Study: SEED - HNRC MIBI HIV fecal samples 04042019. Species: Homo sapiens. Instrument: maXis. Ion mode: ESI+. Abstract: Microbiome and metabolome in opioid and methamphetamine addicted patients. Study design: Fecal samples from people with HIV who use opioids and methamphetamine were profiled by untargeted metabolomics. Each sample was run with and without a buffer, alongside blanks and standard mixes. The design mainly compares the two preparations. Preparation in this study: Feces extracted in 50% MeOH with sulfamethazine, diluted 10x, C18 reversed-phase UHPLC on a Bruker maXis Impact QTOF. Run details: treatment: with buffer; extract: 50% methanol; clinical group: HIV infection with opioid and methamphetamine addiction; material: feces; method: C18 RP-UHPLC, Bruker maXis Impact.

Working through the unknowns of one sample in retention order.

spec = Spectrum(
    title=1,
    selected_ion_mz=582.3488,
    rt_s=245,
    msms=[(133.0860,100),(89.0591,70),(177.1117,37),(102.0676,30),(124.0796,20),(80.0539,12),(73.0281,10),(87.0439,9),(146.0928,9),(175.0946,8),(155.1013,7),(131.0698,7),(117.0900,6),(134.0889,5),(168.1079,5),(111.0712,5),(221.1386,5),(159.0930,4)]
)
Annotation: Low-mass fragments fit 133.0860 C6H13O3+, 131.0698 C6H11O3+, 89.0591 C4H9O2+, 87.0439 C4H7O2+, 73.0281 C3H5O2+. Candidate ion formulas, none certain: C27H52NO12+ (58% of fragment height). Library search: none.

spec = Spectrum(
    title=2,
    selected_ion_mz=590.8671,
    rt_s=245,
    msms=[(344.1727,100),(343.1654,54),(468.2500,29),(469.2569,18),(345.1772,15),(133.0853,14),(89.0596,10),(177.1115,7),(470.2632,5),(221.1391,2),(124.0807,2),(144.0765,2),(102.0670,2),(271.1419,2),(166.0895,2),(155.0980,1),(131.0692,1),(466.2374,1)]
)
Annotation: Low-mass fragments fit 133.0853 C6H13O3+, 89.0596 C4H9O2+. Formula: undetermined. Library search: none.

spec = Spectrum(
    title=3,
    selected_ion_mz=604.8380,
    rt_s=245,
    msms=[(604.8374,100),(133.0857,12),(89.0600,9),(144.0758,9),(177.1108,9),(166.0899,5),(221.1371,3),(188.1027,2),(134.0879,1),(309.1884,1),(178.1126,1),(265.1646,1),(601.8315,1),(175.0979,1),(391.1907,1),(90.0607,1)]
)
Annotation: Low-mass fragments fit 144.0758 C5H10N3O2+, 133.0857 C6H13O3+. Formula: undetermined. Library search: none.

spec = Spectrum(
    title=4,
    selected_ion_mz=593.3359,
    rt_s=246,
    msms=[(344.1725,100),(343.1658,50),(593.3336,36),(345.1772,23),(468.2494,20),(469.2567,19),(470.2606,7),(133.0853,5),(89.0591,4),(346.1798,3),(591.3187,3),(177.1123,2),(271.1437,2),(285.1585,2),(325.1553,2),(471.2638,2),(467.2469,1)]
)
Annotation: Likely formula C33H44N4O6 ([M+H]+, ion C33H45N4O6+). Class: Tetrapyrroles and derivatives. Estimated probability 0.73.
Structure candidates for C33H44N4O6 [M+H]+, most likely first: CCC1=C(C)C(Cc2[nH]c(C=C3N=C(CC4NC(=O)C(C)C4CC)C(C)=C3CCC(=O)O)c(CCC(=O)O)c2C)NC1=O (in silico): 0.16; other: 0.84
Peak formulas, by exact mass: 343.1658: C22H21N3O+•; 344.1725: C19H24N2O4+•; 468.2494: C28H36O6+•; 469.2567: C28H37O6+ loss of C5H8N4; 593.3336: C33H45N4O6+ (precursor)

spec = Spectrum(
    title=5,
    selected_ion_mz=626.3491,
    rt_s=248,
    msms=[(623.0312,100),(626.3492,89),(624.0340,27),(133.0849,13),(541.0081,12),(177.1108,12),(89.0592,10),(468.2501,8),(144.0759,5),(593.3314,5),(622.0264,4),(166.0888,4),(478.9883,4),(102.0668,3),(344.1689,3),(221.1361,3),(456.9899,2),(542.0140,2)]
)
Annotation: Low-mass fragments fit 144.0759 C5H10N3O2+, 133.0849 C6H13O3+, 89.0592 C4H9O2+. Formula: undetermined. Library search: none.

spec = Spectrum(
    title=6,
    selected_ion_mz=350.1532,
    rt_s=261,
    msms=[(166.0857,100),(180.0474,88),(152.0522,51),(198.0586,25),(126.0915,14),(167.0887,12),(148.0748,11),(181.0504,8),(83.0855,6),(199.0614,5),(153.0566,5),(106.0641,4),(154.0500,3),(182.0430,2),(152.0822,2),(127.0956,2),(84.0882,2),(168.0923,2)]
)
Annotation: Candidate ion formulas, none certain: C17H24N3O3S+ (70% of fragment height). Top candidate: [M+H]+ of C17H23N3O3S. Assuming C17H24N3O3S+: peaks explained: 198.0586 C9H12NO2S+, 180.0474 C9H10NOS+, 166.0857 C9H12NO2+, 152.0522 C8H10NS+, 148.0748 C9H10NO+, 126.0915 C7H12NO+, 83.0855 C6H11+. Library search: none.

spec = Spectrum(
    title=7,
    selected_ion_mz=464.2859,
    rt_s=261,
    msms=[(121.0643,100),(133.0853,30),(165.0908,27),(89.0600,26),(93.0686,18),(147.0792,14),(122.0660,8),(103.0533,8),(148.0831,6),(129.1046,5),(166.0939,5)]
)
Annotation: [M+NH4]+ of C22H38O9; best candidate, uncertain: OCCOCCOCCOCCOCCOCCOCCOCCOc1ccccc1. Estimated probability 0.65.
Structure candidates for C22H38O9 [M+NH4]+, most likely first: OCCOCCOCCOCCOCCOCCOCCOCCOc1ccccc1: 0.65; other: 0.35
Peak formulas, by exact mass: 89.0600: C4H9O2+; 93.0686: C7H9+; 103.0533: C8H7+; 121.0643: C8H9O+; 133.0853: C6H13O3+; 147.0792: C10H11O+; 165.0908: C10H13O2+

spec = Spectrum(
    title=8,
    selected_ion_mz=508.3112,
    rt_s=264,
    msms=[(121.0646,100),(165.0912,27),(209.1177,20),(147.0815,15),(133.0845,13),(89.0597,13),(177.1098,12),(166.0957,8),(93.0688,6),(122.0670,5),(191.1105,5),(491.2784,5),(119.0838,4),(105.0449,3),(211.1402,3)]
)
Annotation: Tentative composition C24H46NO10+. Another ion of the same compound would help confirm this. Estimated probability 0.74.
Peak formulas, by exact mass: 89.0597: C4H9O2+; 93.0688: C7H9+; 121.0646: C8H9O+; 133.0845: C6H13O3+; 165.0912: C10H13O2+

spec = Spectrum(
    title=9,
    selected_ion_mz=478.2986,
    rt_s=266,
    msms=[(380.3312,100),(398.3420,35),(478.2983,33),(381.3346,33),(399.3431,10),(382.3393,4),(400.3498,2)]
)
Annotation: Tentative composition C27H44NO4S+.

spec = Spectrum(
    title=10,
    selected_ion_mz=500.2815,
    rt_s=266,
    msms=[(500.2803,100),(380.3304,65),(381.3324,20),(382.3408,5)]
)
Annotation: Tentative composition C27H43NNaO4S+.

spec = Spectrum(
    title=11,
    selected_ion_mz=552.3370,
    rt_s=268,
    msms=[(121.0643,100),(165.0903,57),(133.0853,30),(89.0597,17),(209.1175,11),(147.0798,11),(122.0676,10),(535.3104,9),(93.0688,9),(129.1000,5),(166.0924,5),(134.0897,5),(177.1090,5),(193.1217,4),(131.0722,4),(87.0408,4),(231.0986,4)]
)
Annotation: Likely OCCOCCOCCOCCOCCOCCOCCOCCOCCOCCOc1ccccc1 (C26H46O11, [M+NH4]+). Estimated probability 0.73.
Structure candidates for C26H46O11 [M+NH4]+, most likely first: OCCOCCOCCOCCOCCOCCOCCOCCOCCOCCOc1ccccc1: 0.73; other: 0.27
Peak formulas, by exact mass: 89.0597: C4H9O2+ from *CCOCCO; 93.0688: C7H9+; 121.0643: C8H9O+ from *CCOc1ccccc1; 133.0853: C6H13O3+ from *CCOCCOCCO; 147.0798: C10H11O+; 165.0903: C10H13O2+ from *CCOCCOc1ccccc1; 193.1217: C12H17O2+; 535.3104: C26H47O11+ loss of NH3

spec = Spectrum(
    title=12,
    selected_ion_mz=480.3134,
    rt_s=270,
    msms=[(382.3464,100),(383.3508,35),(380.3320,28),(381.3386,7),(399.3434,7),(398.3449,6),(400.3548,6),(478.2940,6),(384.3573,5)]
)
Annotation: Likely formula C27H45NO4S ([M+H]+, ion C27H46NO4S+). Class: Steroids and steroid derivatives. A better scan would help confirm this. Estimated probability 0.74.
Peak formulas, by exact mass: 380.3320: C24H46NS+ loss of C3O4; 382.3464: C27H44N+ loss of H2O4S; 400.3548: C27H46NO+ loss of SO3

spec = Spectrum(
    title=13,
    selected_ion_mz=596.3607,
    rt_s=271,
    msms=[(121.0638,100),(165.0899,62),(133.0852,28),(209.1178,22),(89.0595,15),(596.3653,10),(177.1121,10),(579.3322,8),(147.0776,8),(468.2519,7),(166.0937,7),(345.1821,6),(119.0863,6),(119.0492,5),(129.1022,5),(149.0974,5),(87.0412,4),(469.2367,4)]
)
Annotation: Low-mass fragments fit 133.0852 C6H13O3+, 129.1022 C6H13N2O+, 89.0595 C4H9O2+. Formula: undetermined. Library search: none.

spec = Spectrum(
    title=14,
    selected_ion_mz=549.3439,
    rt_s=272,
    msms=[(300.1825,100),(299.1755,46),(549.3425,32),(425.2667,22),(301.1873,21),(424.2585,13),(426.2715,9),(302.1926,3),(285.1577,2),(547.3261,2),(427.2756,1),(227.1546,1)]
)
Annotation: Likely formula C32H44N4O4 ([M+H]+, ion C32H45N4O4+). Class: Tetrapyrroles and derivatives. A better scan would help confirm this. Estimated probability 0.89.
Peak formulas, by exact mass: 300.1825: C18H24N2O2+•; 424.2585: C25H34N3O3+ loss of C7H11NO; 425.2667: C27H37O4+ loss of C5H8N4; 549.3425: C32H45N4O4+ (precursor)

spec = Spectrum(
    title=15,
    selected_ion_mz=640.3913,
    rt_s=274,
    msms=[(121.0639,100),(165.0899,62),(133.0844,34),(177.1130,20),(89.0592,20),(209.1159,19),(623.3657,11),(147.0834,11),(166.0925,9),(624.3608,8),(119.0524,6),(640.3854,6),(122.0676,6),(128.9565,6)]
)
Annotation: Likely OCCOCCOCCOCCOCCOCCOCCOCCOCCOCCOCCOCCOc1ccccc1 (C30H54O13, [M+NH4]+). A better scan would help confirm this. Estimated probability 0.70.
Structure candidates for C30H54O13 [M+NH4]+, most likely first: OCCOCCOCCOCCOCCOCCOCCOCCOCCOCCOCCOCCOc1ccccc1: 0.70; other: 0.30
Peak formulas, by exact mass: 89.0592: C4H9O2+ from *CCOCCO; 121.0639: C8H9O+ from *CCOc1ccccc1; 165.0899: C10H13O2+ from *CCOCCOc1ccccc1; 209.1159: C12H17O3+ from *CCOCCOCCOc1ccccc1; 640.3854: C30H58NO13+ (precursor)

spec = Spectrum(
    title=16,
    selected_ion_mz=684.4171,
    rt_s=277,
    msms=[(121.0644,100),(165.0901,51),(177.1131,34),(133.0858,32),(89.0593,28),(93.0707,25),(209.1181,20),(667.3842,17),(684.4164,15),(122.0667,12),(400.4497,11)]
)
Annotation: [M+NH4]+ of C32H58O14; best candidate, uncertain: OCCOCCOCCOCCOCCOCCOCCOCCOCCOCCOCCOCCOCCOc1ccccc1. Class: Phenol ethers. Estimated probability 0.58.
Structure candidates for C32H58O14 [M+NH4]+, most likely first: OCCOCCOCCOCCOCCOCCOCCOCCOCCOCCOCCOCCOCCOc1ccccc1: 0.58; other: 0.42
Peak formulas, by exact mass: 89.0593: C4H9O2+; 121.0644: C8H9O+; 133.0858: C6H13O3+; 165.0901: C10H13O2+; 684.4164: C32H62NO14+ (precursor)

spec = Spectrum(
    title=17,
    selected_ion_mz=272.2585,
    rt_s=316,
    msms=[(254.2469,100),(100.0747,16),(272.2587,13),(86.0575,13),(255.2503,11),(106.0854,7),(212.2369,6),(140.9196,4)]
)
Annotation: Likely formula C16H33NO2 ([M+H]+, ion C16H34NO2+). Estimated probability 0.81.
Structure candidates for C16H33NO2 [M+H]+, most likely first: CCCCCCCCCCCCN1CCOC(O)C1 (in silico): 0.11; other: 0.89
Peak formulas, by exact mass: 100.0747: C5H10NO+ loss of C11H24O; 106.0854: C4H12NO2+ loss of C12H22; 212.2369: C14H30N+ loss of C2H4O2; 254.2469: C16H32NO+ loss of H2O; 272.2587: C16H34NO2+ (precursor)

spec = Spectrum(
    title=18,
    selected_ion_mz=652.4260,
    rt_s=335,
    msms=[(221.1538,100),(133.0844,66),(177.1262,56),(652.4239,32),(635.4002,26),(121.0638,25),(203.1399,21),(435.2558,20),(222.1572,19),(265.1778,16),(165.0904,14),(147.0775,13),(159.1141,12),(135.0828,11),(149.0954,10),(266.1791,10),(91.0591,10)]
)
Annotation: Likely formula C32H58O12 ([M+NH4]+, ion C32H62NO12+). Estimated probability 0.88.
Structure candidates for C32H58O12 [M+NH4]+, most likely first: CC(C)(C)c1ccc(OCCOCCOCCOCCOCCOCCOCCOCCOCCOCCOCCO)cc1 (in silico): 0.22; other: 0.78
Peak formulas, by exact mass: 121.0638: C8H9O+; 149.0954: C10H13O+; 165.0904: C10H13O2+; 177.1262: C12H17O+; 221.1538: C14H21O2+; 652.4239: C32H62NO12+ (precursor)

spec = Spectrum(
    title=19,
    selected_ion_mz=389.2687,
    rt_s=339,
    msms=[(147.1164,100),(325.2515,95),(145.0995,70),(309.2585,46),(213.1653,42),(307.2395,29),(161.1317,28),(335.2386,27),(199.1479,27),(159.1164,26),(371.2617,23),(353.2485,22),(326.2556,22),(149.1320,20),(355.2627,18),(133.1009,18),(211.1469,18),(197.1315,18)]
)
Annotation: [M+H]+ of C24H36O4; best candidate, uncertain: 3,12-Diketocholanic acid, CC(CCC(=O)O)C1CCC2C3CCC4CC(=O)CCC4(C)C3CC(=O)C12C. Estimated probability 0.67.
Structure candidates for C24H36O4 [M+H]+, most likely first: 3,12-Diketocholanic acid, CC(CCC(=O)O)C1CCC2C3CCC4CC(=O)CCC4(C)C3CC(=O)C12C: 0.67; 7,12-Dioxo-5beta-cholan-24-oic acid, CC(CCC(=O)O)C1CCC2C3C(=O)CC4CCCCC4(C)C3CC(=O)C12C: 0.03; other: 0.30
Peak formulas, by exact mass: 133.1009: C10H13+; 147.1164: C11H15+; 149.1320: C11H17+; 159.1164: C12H15+; 161.1317: C12H17+; 197.1315: C15H17+ loss of C9H20O4; 199.1479: C15H19+ loss of C9H18O4; 211.1469: C16H19+ loss of C8H18O4; 325.2515: C23H33O+ loss of CH2O2 + H2O

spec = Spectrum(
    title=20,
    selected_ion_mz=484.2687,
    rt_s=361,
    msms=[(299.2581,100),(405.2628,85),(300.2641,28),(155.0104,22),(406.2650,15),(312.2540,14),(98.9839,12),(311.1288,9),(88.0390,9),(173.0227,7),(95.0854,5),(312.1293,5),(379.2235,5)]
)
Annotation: The ion is C21H43NO9P+.

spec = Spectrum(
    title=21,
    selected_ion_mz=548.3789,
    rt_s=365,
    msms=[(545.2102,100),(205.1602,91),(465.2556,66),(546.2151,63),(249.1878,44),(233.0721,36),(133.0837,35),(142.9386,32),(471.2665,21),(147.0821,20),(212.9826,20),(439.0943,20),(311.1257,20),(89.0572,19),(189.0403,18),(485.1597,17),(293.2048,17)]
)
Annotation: The ion is C28H54NO9+. A better scan would help confirm this. Much of the strong signal is not assigned to this ion.

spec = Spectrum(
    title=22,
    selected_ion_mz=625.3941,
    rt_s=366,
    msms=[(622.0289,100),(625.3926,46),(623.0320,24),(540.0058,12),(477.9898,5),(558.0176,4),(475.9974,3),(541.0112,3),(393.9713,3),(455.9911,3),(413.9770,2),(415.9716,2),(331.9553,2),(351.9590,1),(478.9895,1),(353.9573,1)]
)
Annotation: Tentative composition C34H57O10+. The call may need more than this one scan. Much of the strong signal is not assigned to this ion.

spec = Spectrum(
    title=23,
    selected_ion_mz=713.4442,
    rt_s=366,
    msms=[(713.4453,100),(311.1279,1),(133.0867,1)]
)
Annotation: The ion is C36H66NaO12+. Another ion of the same compound would help confirm this.

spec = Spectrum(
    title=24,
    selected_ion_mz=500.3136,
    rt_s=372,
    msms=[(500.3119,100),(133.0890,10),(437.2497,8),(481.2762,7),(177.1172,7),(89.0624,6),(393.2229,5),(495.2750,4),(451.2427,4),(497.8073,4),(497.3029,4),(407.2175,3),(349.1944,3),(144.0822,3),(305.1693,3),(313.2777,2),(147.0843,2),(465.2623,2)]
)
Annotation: Tentative composition C26H47NO6P+. Another ion of the same compound would help confirm this.

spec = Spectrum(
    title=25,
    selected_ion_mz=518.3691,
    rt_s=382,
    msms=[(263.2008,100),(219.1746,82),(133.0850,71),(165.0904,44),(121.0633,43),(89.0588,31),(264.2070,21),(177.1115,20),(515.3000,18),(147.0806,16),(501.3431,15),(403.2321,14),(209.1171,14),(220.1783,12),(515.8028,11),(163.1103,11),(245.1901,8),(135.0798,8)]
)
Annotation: Likely formula C27H48O8 ([M+NH4]+, ion C27H52NO8+).
